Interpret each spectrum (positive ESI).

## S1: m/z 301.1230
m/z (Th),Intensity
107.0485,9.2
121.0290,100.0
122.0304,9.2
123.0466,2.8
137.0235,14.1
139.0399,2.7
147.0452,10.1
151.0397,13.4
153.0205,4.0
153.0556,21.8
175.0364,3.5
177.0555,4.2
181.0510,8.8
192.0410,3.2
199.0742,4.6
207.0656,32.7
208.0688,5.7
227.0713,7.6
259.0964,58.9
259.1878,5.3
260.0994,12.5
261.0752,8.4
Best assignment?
Likely calcium adduct ion: CaC13H22N2O2Na+. (p = 0.51). Elutes at 273 s.

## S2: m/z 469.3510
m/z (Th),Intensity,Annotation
89.0626,14.1,
107.0875,8.5,
119.0876,11.9,
133.0842,8.8,
150.0988,8.9,
151.1161,8.5,
175.1502,8.3,
177.1163,11.2,
189.1628,19.0,C14H21+
217.1590,16.6,C15H21O+
221.1587,8.8,
226.2165,8.3,
234.9091,14.9,
235.1701,100.0,C15H23O2+
371.1599,15.8,
405.3265,8.3,
423.3193,26.5,
427.2249,8.0,
451.2897,8.9,
451.3552,11.7,
452.3274,11.6,
453.2996,14.3,
What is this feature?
Best ion formula, uncertain: C27H49O6+. (p = 0.59). Elutes at 524 s.
Chance of each structure for C27H48O6 [M+H]+: CCC(C)(CC(CCC(=O)O)CC(C)CCC(=O)OC)C(=O)OC1CC(C)CCC1C(C)C 0.14 | none of these 0.86

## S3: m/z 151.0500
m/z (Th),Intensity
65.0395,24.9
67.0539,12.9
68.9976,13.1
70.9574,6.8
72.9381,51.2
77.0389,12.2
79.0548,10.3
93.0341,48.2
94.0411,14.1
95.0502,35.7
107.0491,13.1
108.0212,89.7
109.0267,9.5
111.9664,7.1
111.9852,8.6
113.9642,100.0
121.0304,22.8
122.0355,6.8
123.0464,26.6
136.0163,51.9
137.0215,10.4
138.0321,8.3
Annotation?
Best ion formula, uncertain: C7H7N2O2+. Elutes at 231 s.

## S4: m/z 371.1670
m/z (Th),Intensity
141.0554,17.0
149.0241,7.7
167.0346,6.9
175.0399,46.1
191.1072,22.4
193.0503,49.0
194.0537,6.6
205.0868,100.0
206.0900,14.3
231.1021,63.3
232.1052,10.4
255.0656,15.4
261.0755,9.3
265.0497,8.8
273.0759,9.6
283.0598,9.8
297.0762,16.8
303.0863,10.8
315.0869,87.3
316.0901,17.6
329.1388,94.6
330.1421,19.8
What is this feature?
Reads as metal adduct ion. (p = 0.53). Elutes at 321 s.

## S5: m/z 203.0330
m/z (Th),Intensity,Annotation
81.0716,1.2,
91.0553,0.8,
95.0855,1.8,
103.0530,0.6,
105.0710,1.2,
107.0875,1.2,
109.1004,1.6,
119.0504,0.7,C8H7O+
119.0870,1.6,
121.1020,1.3,
131.0496,4.4,C9H7O+
132.0538,0.7,
133.1016,1.9,
147.0447,15.5,C9H7O2+
147.1175,3.6,
148.0493,1.7,
149.0251,0.9,
159.0451,6.5,C10H7O2+
161.1325,1.4,
175.0394,4.4,C10H7O3+
175.1498,0.6,
203.0344,100.0,C11H7O4+ precursor
Annotation?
Best ion formula, uncertain: C11H7O4+. This spectrum alone may not be enough to confirm it. (p = 0.66). Elutes at 391 s.
Chance of each structure for C11H6O4 [M+H]+: Bergaptol, O=c1ccc2c(O)c3ccoc3cc2o1 0.07 | Isobergaptol, O=c1ccc2c(O)cc3occc3c2o1 0.05 | O=c1ccc2cc3c(cc2o1)OC1OC31 0.05 | none of these 0.83

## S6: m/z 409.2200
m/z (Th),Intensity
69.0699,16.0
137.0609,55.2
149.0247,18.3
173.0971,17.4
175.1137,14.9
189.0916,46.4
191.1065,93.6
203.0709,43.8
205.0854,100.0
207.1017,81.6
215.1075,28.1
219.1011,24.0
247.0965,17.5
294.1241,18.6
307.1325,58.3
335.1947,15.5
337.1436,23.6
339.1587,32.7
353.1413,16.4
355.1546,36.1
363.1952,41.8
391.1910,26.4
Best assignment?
Likely calcium adduct ion: CaC16H37N2O7+. (p = 0.57). Elutes at 400 s.

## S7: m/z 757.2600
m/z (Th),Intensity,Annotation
97.0293,8.6,C5H5O2+
137.0244,5.5,C7H5O3+
147.0427,2.0,
155.0708,2.8,
167.0344,53.0,C8H7O4+
168.0366,4.6,
175.0401,3.1,
207.0653,94.3,C11H11O4+
208.0690,12.1,
247.0997,2.2,
257.0812,100.0,C15H13O4+
258.0844,15.6,
259.0854,1.9,
269.0794,7.3,C16H13O4+
270.0852,5.5,
275.0912,25.6,C15H15O5+
276.0962,3.6,
303.0863,10.4,C16H15O6+
321.0972,50.8,C16H17O7+
322.0992,9.1,
339.1075,14.9,C16H19O8+
419.1334,6.9,C21H23O9+
Identity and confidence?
Best ion formula, uncertain: C34H45O19+. (p = 0.51). Elutes at 240 s.

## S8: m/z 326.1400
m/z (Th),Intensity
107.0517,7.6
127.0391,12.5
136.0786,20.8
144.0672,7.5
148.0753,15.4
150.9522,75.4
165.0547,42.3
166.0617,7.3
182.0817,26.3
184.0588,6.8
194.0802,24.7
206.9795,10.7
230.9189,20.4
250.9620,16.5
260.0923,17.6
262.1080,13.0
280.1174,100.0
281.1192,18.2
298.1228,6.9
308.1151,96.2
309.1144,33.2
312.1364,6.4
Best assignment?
Likely calcium adduct ion: CaC10H28N3O4S+. (p = 0.51). Elutes at 45 s.

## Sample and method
Source: Camellia sinensis
Sample metadata: material: green tea
Study: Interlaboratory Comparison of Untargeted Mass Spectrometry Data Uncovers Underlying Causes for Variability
Tags: natural products, green tea, comparison
